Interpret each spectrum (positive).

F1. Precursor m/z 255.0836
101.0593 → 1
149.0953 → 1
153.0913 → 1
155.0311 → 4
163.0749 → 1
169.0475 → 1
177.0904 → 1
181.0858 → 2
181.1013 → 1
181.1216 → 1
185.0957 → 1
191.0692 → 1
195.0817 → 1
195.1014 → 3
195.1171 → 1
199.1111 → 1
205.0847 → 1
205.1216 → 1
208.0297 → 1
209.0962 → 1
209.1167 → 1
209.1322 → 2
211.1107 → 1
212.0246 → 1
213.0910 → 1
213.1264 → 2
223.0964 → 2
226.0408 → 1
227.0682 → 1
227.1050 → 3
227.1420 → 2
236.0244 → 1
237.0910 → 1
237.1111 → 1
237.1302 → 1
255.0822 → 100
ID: Likely calcium adduct ion: CaC10H19N2OS+. Estimated probability 0.59. Observed at 5.1 min.

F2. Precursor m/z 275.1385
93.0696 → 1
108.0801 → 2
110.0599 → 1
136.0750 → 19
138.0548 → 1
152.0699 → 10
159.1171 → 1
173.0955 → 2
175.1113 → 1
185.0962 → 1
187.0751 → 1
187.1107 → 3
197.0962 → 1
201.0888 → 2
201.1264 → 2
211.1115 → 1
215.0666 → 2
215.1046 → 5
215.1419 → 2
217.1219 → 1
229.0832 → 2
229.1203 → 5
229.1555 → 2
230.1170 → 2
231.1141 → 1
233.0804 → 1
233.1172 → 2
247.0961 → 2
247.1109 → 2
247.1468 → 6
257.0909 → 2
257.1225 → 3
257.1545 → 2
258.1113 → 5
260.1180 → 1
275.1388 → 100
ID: Tentative composition C15H19N2O3+. Estimated probability 0.63. Observed at 4.7 min.

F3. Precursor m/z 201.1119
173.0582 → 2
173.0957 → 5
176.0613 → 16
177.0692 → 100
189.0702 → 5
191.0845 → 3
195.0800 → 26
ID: Tentative composition C10H17O4+. This ion alone may not settle the call. Observed at 5.1 min.

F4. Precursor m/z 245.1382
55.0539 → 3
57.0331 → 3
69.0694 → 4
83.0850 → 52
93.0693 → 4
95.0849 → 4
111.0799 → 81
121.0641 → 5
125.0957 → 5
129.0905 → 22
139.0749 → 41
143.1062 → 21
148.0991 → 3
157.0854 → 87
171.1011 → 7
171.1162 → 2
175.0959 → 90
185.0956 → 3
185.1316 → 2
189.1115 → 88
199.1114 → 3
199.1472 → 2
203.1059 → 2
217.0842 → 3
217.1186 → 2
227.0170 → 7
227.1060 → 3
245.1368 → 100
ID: Assigned ions: 189.1115 C9H17O4+, 175.0959 C8H15O4+, 157.0854 C8H13O3+, 139.0749 C8H11O2+, 111.0799 C7H11O+, 83.0850 C6H11+. Ion C12H21O5+, likely [M+H]+ of C12H20O5; structure open. Estimated probability 0.84. Observed at 4.9 min.

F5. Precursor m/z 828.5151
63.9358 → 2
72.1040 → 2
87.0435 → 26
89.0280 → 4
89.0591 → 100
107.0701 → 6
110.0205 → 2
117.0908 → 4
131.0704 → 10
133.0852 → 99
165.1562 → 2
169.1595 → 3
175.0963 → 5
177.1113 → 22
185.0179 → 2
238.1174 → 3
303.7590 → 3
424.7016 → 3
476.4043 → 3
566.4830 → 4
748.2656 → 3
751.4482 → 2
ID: Peaks explained: 133.0852 C6H13O3+, 89.0591 C4H9O2+. Tentatively OCCOCCOCCOCCOCCOCCOCCOCCOCCOCCOCCOCCOCCOCCOCCOCCOCCOCCO (C36H74O19, [M+NH4]+). Estimated probability 0.69. Observed at 4.8 min.
Candidates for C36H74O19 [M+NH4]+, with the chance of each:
OCCOCCOCCOCCOCCOCCOCCOCCOCCOCCOCCOCCOCCOCCOCCOCCOCCOCCO: 69%
none of these: 31%

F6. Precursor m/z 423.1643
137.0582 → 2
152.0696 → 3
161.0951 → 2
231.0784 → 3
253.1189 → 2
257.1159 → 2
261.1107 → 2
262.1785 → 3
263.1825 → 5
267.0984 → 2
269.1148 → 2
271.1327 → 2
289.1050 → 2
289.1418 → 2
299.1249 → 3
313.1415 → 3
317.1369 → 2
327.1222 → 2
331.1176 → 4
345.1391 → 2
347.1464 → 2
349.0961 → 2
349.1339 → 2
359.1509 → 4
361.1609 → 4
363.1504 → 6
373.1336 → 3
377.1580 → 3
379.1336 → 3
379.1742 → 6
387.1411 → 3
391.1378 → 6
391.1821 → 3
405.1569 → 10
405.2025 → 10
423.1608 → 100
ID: Main product ions: 391.1378 C20H23O8+, 387.1411 C21H23O7+, 379.1742 C20H27O7+, 377.1580 C20H25O7+, 313.1415 C19H21O4+, 231.0784 C17H11O+. Composition C21H27O9+; not identified further. Observed at 4.8 min.

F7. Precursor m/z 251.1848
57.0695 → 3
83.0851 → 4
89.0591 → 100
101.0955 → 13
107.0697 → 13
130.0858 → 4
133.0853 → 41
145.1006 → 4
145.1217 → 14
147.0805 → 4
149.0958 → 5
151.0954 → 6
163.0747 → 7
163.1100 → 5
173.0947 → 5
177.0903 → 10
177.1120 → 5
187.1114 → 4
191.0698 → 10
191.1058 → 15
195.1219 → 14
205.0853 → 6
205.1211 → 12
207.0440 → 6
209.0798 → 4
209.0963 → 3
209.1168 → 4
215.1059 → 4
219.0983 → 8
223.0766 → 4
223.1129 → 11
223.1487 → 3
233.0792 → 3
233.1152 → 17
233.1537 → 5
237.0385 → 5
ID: Peaks explained: 195.1219 C8H19O5+, 145.1217 C8H17O2+, 133.0853 C6H13O3+, 89.0591 C4H9O2+. Tentatively Tetraethyleneglycol monobutyl ether, CCCCOCCOCCOCCOCCO (C12H26O5, [M+H]+). Estimated probability 0.67. Observed at 5.1 min.
Candidates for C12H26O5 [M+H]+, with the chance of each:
Tetraethyleneglycol monobutyl ether, CCCCOCCOCCOCCOCCO: 67%
none of these: 33%

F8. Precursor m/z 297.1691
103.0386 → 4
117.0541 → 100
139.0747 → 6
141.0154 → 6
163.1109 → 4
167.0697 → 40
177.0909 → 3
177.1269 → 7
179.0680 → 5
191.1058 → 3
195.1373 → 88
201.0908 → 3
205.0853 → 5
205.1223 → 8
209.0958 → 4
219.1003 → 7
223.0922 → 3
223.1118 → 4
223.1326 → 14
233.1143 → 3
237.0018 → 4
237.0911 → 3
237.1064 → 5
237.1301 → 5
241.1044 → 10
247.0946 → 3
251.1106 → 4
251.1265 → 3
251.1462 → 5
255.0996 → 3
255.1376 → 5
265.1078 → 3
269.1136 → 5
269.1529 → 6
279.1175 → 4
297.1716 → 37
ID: Tentative composition C16H25O5+. Estimated probability 0.82. Observed at 5.1 min.

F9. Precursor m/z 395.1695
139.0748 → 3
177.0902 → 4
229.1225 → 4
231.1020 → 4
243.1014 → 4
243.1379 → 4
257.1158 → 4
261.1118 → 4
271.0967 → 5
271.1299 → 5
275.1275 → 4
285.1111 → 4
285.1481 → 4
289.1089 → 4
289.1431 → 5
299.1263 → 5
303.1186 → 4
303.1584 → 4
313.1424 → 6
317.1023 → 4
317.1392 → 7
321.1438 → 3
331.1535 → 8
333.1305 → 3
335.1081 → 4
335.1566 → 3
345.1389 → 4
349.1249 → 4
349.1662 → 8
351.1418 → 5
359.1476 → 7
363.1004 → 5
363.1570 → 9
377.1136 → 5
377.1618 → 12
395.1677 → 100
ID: Composition C20H27O8+; not identified further. This scan alone may not settle the call. Observed at 4.8 min.

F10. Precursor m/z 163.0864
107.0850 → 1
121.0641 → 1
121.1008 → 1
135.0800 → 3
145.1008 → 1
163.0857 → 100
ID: Composition C9H11N2O+; not identified further. Observed at 4.8 min.

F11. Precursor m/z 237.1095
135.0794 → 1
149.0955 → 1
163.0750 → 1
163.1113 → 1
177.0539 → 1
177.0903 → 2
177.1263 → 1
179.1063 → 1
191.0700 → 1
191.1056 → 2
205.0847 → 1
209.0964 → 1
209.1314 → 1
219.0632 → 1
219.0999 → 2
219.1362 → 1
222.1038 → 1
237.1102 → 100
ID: Fragments with one fitting formula: 135.0794 C9H11O+. Observed at 4.9 min.

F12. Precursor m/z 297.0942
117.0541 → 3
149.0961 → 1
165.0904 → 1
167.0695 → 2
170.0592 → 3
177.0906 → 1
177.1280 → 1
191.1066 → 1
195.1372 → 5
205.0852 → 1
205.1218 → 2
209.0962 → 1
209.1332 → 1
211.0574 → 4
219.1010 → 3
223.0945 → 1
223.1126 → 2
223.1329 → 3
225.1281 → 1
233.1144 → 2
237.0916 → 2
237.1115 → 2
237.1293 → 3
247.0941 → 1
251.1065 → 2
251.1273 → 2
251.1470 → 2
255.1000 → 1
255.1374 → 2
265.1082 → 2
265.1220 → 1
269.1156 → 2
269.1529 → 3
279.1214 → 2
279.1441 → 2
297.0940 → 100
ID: Tentative composition C12H18NaO7+. This ion alone may not settle the call. Observed at 4.9 min.

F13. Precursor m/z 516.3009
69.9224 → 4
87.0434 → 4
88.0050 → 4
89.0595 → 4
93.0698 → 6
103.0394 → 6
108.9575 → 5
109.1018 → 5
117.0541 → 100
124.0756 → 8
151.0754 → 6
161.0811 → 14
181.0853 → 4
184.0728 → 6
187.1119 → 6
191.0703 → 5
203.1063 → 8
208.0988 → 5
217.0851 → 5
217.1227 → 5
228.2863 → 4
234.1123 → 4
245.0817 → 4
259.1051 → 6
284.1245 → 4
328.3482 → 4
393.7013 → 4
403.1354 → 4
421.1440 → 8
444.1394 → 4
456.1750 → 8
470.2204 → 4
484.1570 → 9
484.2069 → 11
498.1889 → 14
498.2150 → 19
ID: Ion C22H46NO12+, likely [M+NH4]+ of C22H42O12; structure open. Class: Carboxylic acids and derivatives. This scan alone may not settle the call. Estimated probability 0.84. Observed at 4.9 min.
Candidates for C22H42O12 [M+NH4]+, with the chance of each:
CCOC(=O)CCOCCOCCOCCOCCOCCOCCOCCOCC(=O)OC: 42%
none of these: 58%

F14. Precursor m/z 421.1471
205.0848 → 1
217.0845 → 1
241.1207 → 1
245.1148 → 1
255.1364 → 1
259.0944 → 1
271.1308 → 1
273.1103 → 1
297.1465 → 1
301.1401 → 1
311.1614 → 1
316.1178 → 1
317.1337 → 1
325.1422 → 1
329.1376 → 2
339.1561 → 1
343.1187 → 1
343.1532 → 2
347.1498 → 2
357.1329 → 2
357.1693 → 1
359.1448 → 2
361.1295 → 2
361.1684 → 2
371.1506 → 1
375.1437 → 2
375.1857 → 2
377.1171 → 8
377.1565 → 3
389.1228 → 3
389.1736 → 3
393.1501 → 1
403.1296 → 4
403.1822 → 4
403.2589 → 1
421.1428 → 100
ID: Mass differences fit CO to 393.1501, CO2 to 377.1565, C6H10O5 to 259.0944, C6H8O6 to 245.1148. Observed at 4.9 min.

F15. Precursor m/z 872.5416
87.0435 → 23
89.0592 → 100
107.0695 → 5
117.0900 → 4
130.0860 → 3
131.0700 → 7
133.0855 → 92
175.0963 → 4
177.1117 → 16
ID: Fragment formulas: 177.1117 C8H17O4+, 133.0855 C6H13O3+, 89.0592 C4H9O2+, 87.0435 C4H7O2+. Likely OCCOCCOCCOCCOCCOCCOCCOCCOCCOCCOCCOCCOCCOCCOCCOCCOCCOCCOCCO (C38H78O20, [M+NH4]+). Estimated probability 0.73. Observed at 4.8 min.
Candidates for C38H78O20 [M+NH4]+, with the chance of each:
OCCOCCOCCOCCOCCOCCOCCOCCOCCOCCOCCOCCOCCOCCOCCOCCOCCOCCOCCO: 73%
none of these: 27%

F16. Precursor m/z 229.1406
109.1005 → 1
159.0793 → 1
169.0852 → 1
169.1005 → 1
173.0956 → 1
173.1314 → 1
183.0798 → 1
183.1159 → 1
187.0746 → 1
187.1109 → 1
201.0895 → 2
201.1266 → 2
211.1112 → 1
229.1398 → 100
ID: Composition C10H22NaO4+; not identified further. This ion alone may not settle the call. Observed at 4.8 min.

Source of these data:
Source given for the study: environmental samples
Acquired on: LTQ Orbitrap Elite
Study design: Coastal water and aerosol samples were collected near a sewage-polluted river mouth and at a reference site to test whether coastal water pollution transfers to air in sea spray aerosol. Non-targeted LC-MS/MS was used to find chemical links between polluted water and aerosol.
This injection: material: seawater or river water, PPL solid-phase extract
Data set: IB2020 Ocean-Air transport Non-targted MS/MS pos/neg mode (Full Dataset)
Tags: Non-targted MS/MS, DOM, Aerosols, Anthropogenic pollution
